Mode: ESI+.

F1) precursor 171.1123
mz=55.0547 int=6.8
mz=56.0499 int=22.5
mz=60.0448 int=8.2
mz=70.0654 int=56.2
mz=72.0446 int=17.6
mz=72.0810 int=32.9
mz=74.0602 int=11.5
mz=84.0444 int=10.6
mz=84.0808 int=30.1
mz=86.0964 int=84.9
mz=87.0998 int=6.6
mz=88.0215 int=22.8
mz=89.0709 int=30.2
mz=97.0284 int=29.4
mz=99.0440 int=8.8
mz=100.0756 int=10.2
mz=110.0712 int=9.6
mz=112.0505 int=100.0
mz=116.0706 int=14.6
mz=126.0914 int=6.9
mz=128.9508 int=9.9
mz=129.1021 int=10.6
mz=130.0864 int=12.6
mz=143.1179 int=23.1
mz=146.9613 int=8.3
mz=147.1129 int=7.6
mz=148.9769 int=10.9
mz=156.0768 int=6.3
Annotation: Ion C8H15N2O2+, likely [M+H]+ of C8H14N2O2; structure open. Retention time: 0.7 min.
Structure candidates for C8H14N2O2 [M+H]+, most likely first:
  2-methyl-5-propan-2-yl-2,5-dihydropyrazine-3,6-diol, CC1N=C(O)C(C(C)C)N=C1O (11%)
  not listed (89%)
Peak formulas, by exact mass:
  55.0547 C4H7+
  56.0499 C3H6N+
  60.0448 C2H6NO+
  70.0654 C4H8N+
  72.0446 C3H6NO+ (loss of C5H9NO)
  72.0810 C4H10N+ (loss of C4H5NO2)
  74.0602 C3H8NO+ (loss of C5H7NO)
  84.0444 C4H6NO+ (loss of C4H9NO)
  84.0808 C5H10N+ (loss of C3H5NO2)
  86.0964 C5H12N+ (loss of C3H3NO2)
  89.0709 C3H9N2O+ (loss of C5H6O)
  97.0284 C5H5O2+ (loss of C3H10N2)
  99.0440 C5H7O2+ (loss of C3H8N2)
  100.0756 C5H10NO+ (loss of C3H5NO)
  116.0706 C5H10NO2+ (loss of C3H5N)
  126.0914 C7H12NO+ (loss of CH3NO)
  129.1021 C6H13N2O+ (loss of C2H2O)
  130.0864 C6H12NO2+ (loss of C2H3N)
  143.1179 C7H15N2O+ (loss of CO)

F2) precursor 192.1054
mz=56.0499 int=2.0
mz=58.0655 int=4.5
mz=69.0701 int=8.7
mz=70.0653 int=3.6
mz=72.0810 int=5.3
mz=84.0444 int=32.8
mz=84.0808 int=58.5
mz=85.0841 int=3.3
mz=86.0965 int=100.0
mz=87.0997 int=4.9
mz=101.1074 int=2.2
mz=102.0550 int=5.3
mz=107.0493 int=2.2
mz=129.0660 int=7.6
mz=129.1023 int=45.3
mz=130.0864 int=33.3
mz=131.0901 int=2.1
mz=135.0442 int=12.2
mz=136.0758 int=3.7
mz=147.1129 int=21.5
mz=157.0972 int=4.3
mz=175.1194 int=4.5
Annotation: Ion C8H18NO2S+, likely [M+H]+ of C8H17NO2S; structure open. Retention time: 1.0 min.
Peak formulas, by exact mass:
  58.0655 C3H8N+
  69.0701 C5H9+
  72.0810 C4H10N+
  84.0444 C4H6NO+
  84.0808 C5H10N+
  86.0965 C5H12N+
  102.0550 C4H8NO2+ (loss of C4H10S)
  130.0864 C6H12NO2+ (loss of C2H6S)

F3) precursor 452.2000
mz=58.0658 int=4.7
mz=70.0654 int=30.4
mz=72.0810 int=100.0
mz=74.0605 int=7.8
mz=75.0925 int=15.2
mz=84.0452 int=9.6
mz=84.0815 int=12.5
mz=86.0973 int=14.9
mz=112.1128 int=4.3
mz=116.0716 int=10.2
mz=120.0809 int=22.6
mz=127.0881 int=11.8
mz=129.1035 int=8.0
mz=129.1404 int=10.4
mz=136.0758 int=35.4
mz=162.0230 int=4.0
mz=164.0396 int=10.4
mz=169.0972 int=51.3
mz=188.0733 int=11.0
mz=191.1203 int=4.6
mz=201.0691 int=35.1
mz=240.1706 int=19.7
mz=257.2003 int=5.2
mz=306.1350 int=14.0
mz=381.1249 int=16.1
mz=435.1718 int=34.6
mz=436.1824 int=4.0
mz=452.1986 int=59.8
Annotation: Ion formula probably C19H31N3NaO8+. Another ion of the same compound would help confirm this. Retention time: 1.2 min.
Peak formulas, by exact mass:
  58.0658 C3H8N+
  70.0654 C4H8N+
  72.0810 C4H10N+
  74.0605 C3H8NO+
  75.0925 C3H11N2+
  84.0452 C4H6NO+
  84.0815 C5H10N+
  86.0973 C5H12N+
  112.1128 C7H14N+
  116.0716 C5H10NO2+
  120.0809 C8H10N+
  129.1035 C6H13N2O+
  136.0758 C8H10NO+
  169.0972 C8H13N2O2+
  306.1350 C16H20NO5+
  381.1249 C15H22N2NaO8+ (loss of C4H9N)
  435.1718 C19H28N2NaO8+ (loss of NH3)
  452.1986 C19H31N3NaO8+ (precursor)

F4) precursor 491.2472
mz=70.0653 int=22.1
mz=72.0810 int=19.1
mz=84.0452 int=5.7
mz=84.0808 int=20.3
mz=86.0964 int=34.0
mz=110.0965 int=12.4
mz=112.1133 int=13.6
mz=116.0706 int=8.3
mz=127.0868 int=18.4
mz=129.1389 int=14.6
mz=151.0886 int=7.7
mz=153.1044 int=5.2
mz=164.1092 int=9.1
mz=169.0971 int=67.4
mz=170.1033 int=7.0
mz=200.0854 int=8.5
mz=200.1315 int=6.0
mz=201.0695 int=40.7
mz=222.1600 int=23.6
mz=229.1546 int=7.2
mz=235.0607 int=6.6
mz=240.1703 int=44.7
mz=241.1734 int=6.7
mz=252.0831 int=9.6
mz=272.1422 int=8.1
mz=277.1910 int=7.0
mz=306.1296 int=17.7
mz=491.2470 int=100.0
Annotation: By mass alone: 129.1389 C7H17N2+, 116.0706 C5H10NO2+, 112.1133 C7H14N+, 110.0965 C7H12N+, 86.0964 C5H12N+, 84.0808 C5H10N+, 84.0452 C4H6NO+, 72.0810 C4H10N+, 70.0653 C4H8N+. Commonly read as 86.0964 (leucine or isoleucine immonium), 84.0808 (lysine or pipecolate immonium), 70.0653 (proline immonium), though other structures fit. Retention time: 1.5 min.

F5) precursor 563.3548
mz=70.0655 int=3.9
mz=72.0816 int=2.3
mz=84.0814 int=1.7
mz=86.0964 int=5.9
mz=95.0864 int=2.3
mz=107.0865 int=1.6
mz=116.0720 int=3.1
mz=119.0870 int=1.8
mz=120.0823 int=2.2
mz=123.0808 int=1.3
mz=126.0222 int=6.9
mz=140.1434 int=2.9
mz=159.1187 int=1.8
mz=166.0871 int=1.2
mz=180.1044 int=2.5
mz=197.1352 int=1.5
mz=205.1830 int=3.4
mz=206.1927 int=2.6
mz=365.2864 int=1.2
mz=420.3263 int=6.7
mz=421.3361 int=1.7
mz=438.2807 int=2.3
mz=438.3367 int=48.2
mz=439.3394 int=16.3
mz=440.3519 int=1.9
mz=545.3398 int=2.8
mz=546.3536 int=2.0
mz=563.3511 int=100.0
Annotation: By mass alone: 140.1434 C9H18N+, 86.0964 C5H12N+, 70.0655 C4H8N+. Retention time: 3.7 min.

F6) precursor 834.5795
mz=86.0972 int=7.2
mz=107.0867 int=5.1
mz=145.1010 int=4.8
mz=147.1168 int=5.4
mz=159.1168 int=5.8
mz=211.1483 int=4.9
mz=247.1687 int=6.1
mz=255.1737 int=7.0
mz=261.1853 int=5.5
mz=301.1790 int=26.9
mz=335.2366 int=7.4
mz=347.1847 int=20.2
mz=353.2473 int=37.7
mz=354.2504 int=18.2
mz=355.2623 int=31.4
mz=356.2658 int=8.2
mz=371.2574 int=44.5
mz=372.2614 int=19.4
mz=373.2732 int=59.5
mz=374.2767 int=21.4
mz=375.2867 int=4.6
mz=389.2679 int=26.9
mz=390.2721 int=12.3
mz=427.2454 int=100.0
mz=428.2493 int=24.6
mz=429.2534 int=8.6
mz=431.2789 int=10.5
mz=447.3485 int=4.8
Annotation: By mass alone: 159.1168 C12H15+, 147.1168 C11H15+, 107.0867 C8H11+, 86.0972 C5H12N+. Retention time: 3.9 min.

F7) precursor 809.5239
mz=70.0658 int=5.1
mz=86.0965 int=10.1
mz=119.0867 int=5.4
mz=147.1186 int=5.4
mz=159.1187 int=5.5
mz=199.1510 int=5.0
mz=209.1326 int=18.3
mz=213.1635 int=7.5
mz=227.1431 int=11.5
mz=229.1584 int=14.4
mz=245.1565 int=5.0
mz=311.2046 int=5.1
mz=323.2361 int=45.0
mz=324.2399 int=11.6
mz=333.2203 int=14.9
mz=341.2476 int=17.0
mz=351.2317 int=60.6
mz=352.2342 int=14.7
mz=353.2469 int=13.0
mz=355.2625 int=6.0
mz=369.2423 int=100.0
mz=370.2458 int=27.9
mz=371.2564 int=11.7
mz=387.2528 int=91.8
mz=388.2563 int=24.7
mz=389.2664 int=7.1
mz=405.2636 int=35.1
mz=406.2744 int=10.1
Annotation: By mass alone: 119.0867 C9H11+, 86.0965 C5H12N+, 70.0658 C4H8N+. Retention time: 3.9 min.

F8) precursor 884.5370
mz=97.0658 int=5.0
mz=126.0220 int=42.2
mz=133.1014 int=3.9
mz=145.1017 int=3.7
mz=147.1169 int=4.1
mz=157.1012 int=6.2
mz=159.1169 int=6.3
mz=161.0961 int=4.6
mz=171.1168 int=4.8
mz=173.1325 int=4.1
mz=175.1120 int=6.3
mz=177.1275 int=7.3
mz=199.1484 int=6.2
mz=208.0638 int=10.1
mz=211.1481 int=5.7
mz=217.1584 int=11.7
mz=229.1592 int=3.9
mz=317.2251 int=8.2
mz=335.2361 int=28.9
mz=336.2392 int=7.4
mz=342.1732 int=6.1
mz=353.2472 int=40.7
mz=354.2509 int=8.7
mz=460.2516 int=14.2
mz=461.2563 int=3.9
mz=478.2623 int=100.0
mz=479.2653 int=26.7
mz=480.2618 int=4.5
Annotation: By mass alone: 159.1169 C12H15+, 157.1012 C12H13+, 97.0658 C6H9O+. Retention time: 4.3 min.

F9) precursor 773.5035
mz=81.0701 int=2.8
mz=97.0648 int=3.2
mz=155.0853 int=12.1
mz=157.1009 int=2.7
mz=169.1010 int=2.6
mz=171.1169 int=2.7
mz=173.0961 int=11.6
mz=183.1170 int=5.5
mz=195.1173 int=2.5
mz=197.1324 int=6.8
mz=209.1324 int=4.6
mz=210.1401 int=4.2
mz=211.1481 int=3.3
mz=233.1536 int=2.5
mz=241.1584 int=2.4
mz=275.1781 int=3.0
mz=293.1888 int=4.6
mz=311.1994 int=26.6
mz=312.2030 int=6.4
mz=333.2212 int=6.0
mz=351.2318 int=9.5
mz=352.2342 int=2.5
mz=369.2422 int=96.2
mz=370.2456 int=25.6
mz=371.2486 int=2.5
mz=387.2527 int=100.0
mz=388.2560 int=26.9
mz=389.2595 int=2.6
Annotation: Ion formula probably C48H69O8+. Retention time: 4.6 min.
Peak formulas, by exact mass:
  155.0853 C12H11+
  173.0961 C12H13O+
  183.1170 C14H15+
  197.1324 C15H17+
  209.1324 C16H17+
  293.1888 C21H25O+
  311.1994 C21H27O2+
  333.2212 C24H29O+
  351.2318 C24H31O2+
  369.2422 C24H33O3+
  387.2527 C24H35O4+

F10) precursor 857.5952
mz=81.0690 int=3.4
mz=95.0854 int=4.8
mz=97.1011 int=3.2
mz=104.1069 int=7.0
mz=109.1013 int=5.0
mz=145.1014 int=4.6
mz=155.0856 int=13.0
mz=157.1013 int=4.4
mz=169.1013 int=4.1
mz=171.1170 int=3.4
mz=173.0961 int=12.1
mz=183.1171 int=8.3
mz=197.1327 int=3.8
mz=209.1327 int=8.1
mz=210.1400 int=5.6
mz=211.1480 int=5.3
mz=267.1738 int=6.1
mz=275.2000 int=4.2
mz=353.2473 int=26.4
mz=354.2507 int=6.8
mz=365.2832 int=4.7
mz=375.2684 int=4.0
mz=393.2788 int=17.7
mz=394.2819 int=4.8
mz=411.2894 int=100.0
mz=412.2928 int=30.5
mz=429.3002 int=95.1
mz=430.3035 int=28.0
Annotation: Ion formula probably C54H81O8+. Another ion of the same compound would help confirm this. Retention time: 5.2 min.
Peak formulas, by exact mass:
  95.0854 C7H11+
  109.1013 C8H13+
  145.1014 C11H13+
  155.0856 C12H11+
  157.1013 C12H13+
  169.1013 C13H13+
  173.0961 C12H13O+
  183.1171 C14H15+
  209.1327 C16H17+
  211.1480 C16H19+
  267.1738 C19H23O+
  275.2000 C18H27O2+
  353.2473 C24H33O2+
  365.2832 C26H37O+
  375.2684 C27H35O+
  393.2788 C27H37O2+
  411.2894 C27H39O3+
  429.3002 C27H41O4+

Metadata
Organism: Mus musculus
MS platform: Q-Exactive
Preparation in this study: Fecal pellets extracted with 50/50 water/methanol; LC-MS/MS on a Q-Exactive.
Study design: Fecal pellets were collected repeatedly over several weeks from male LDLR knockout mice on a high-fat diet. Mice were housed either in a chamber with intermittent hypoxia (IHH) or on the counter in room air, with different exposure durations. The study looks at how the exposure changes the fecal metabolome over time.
Sample: genotype: LDLR knockout; dose: 6 weeks; time: collection 13; setting: On counter; latitude and longitude as deposited: 32.84 N, 117.26 W; cage: 8; medium: high-fat diet; extract: 50/50 water/methanol; treatment: room air control; material: feces
Study: Mouse Fecal Metabolites
